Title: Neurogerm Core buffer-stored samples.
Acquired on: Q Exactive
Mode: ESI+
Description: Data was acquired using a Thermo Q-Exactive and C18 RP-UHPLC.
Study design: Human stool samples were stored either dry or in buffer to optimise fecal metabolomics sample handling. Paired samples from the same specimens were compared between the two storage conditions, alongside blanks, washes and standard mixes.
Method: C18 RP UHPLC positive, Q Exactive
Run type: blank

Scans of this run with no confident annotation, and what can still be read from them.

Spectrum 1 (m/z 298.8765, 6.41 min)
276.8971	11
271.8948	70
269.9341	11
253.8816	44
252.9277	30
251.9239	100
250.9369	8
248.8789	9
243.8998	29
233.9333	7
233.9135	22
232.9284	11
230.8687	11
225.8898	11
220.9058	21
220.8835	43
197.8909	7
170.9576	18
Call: Reads as inorganic or metal-containing ion.

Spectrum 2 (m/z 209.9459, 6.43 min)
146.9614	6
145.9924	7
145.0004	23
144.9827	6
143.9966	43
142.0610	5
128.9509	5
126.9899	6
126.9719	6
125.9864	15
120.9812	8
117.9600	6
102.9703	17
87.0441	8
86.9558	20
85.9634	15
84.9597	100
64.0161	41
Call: Reads as inorganic or metal-containing ion.

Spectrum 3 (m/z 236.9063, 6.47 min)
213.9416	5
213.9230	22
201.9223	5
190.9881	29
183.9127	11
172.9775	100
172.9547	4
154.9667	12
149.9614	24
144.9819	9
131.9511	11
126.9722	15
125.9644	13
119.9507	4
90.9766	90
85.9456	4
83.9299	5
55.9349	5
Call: Reads as inorganic or metal-containing ion.

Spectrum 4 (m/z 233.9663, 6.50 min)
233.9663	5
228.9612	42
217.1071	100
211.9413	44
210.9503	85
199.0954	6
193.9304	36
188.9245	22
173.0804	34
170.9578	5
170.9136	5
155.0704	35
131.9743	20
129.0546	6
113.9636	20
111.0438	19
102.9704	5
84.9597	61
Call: Reads as inorganic or metal-containing ion.

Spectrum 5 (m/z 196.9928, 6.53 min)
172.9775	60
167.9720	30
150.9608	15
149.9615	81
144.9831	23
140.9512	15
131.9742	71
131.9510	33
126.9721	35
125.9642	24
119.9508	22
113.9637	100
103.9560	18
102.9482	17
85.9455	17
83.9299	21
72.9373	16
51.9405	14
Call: Reads as inorganic or metal-containing ion.

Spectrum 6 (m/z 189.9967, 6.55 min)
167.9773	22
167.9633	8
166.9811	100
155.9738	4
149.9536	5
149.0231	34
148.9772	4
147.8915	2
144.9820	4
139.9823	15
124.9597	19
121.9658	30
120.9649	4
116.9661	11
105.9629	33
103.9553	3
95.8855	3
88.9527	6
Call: Reads as inorganic or metal-containing ion.

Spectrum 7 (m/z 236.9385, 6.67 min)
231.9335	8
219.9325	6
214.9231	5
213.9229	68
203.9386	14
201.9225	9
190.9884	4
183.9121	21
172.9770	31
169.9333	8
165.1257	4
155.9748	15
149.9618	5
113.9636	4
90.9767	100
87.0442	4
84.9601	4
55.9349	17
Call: Reads as inorganic or metal-containing ion.

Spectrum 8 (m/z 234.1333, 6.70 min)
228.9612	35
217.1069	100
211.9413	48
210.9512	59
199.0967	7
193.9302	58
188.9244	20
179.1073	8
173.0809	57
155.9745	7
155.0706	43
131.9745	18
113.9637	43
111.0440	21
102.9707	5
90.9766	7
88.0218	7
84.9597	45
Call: Best ion formula, uncertain: C10H20NO5+. Another ion of the same compound would help confirm this. Much of the strong signal is not assigned to this ion.

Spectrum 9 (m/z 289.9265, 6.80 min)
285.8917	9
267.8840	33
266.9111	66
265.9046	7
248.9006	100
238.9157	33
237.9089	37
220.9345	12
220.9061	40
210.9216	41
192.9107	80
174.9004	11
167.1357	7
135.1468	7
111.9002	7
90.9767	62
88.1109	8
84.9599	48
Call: Reads as inorganic or metal-containing ion.

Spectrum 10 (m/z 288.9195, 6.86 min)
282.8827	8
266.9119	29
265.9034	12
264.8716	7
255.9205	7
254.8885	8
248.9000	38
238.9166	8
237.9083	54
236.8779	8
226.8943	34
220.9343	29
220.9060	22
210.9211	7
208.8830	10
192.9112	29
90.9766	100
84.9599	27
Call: Reads as inorganic or metal-containing ion.

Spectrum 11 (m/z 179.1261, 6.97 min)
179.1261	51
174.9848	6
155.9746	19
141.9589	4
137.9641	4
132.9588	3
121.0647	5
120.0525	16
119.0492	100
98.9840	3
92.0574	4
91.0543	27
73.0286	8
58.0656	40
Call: Composition C11H16NO+; not identified further. The selected precursor is its M+1 isotope peak.

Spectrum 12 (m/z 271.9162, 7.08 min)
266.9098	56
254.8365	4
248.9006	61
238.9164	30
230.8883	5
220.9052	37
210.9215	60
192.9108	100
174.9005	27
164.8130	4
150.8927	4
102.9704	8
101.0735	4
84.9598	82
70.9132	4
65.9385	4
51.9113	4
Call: Reads as inorganic or metal-containing ion.

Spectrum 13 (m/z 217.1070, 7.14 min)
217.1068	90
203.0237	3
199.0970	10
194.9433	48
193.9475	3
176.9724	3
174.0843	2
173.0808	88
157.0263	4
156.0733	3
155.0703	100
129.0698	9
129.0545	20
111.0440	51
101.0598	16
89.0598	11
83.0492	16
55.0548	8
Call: Tentatively Lactone G (AA-DEG), O=C1CCCCC(=O)OCCOCCO1 or a related isomer (C10H16O5, [M+H]+).
Candidates for C10H16O5 [M+H]+, with the chance of each: Lactone G (AA-DEG), O=C1CCCCC(=O)OCCOCCO1, p=0.31; other, p=0.69
Peak assignments: m/z 217.1068 C10H17O5+ (precursor); m/z 199.0970 C10H15O4+; m/z 173.0808 C8H13O4+; m/z 155.0703 C8H11O3+; m/z 129.0545 C6H9O3+; m/z 111.0440 C6H7O2+; m/z 101.0598 C5H9O2+; m/z 89.0598 C4H9O2+; m/z 83.0492 C5H7O+; m/z 55.0548 C4H7+

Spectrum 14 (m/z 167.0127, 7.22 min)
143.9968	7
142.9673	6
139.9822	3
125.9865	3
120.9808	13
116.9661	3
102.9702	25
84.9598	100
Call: Reads as inorganic or metal-containing ion.

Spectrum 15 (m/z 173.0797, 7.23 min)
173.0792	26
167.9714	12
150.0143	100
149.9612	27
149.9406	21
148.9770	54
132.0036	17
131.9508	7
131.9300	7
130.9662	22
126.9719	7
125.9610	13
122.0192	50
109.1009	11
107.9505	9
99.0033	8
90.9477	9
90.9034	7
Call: Best ion formula, uncertain: C8H13O4+. The call may need more than this one scan. Much of the strong signal is not assigned to this ion.

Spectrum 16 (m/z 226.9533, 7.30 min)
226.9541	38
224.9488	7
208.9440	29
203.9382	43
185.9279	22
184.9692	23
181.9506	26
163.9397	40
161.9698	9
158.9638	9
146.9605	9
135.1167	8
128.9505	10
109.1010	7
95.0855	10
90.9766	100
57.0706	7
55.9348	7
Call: Reads as inorganic or metal-containing ion.

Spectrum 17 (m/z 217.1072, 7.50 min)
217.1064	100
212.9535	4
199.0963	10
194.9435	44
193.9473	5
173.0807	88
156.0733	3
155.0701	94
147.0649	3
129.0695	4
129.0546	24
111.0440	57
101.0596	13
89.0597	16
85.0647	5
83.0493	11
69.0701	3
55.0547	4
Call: Tentatively Lactone G (AA-DEG), O=C1CCCCC(=O)OCCOCCO1 or a related isomer (C10H16O5, [M+H]+).
Candidates for C10H16O5 [M+H]+, with the chance of each: Lactone G (AA-DEG), O=C1CCCCC(=O)OCCOCCO1, p=0.31; other, p=0.69
Peak assignments: m/z 217.1064 C10H17O5+ (precursor); m/z 199.0963 C10H15O4+; m/z 173.0807 C8H13O4+; m/z 155.0701 C8H11O3+; m/z 129.0546 C6H9O3+; m/z 111.0440 C6H7O2+; m/z 101.0596 C5H9O2+; m/z 89.0597 C4H9O2+; m/z 85.0647 C5H9O+; m/z 83.0493 C5H7O+; m/z 55.0547 C4H7+

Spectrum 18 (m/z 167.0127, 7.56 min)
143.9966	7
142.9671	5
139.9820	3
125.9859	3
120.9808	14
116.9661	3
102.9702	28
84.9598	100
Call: Reads as inorganic or metal-containing ion.

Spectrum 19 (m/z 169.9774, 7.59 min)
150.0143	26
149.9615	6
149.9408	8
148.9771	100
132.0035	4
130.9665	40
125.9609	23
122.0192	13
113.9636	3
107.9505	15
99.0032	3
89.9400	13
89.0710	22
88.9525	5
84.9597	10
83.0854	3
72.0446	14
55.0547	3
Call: Reads as inorganic or metal-containing ion.

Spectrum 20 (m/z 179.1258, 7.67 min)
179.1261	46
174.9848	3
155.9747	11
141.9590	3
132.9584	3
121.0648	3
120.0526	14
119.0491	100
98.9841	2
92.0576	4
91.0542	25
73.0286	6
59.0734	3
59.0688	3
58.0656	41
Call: Composition C11H16NO+; not identified further. The selected precursor is its M+1 isotope peak.

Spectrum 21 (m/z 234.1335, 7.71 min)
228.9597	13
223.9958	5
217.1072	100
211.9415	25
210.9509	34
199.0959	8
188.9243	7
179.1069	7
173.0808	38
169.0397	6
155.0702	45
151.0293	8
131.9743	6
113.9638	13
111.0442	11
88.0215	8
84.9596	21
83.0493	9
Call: Likely Lactone G (AA-DEG), O=C1CCCCC(=O)OCCOCCO1 or a close isomer (C10H16O5, [M+NH4]+).
Candidates for C10H16O5 [M+NH4]+, with the chance of each: Lactone G (AA-DEG), O=C1CCCCC(=O)OCCOCCO1, p=0.29; other, p=0.71
Peak assignments: m/z 217.1072 C10H17O5+; m/z 199.0959 C10H15O4+; m/z 173.0808 C8H13O4+; m/z 155.0702 C8H11O3+; m/z 111.0442 C6H7O2+; m/z 83.0493 C5H7O+

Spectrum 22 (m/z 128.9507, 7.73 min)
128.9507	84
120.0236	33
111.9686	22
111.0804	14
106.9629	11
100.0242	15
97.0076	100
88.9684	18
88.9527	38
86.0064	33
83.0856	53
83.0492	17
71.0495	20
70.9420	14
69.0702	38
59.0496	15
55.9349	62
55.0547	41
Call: Best ion formula, uncertain: C2H3Cl2O2+. Much of the strong signal is not assigned to this ion.

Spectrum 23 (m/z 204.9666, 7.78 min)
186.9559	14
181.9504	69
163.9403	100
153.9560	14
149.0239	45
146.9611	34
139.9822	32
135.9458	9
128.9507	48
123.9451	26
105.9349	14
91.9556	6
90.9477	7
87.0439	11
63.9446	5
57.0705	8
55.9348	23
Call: Reads as inorganic or metal-containing ion.

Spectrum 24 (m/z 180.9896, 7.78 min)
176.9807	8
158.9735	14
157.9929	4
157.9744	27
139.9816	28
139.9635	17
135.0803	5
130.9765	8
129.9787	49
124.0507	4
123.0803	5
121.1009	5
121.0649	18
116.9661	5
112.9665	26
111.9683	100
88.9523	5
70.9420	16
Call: Reads as calcium adduct ion (CaC3H6N2O3Na+).

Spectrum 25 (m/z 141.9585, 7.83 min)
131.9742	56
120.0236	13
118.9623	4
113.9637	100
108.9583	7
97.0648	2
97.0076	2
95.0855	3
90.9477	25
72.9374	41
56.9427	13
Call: Reads as inorganic or metal-containing ion.
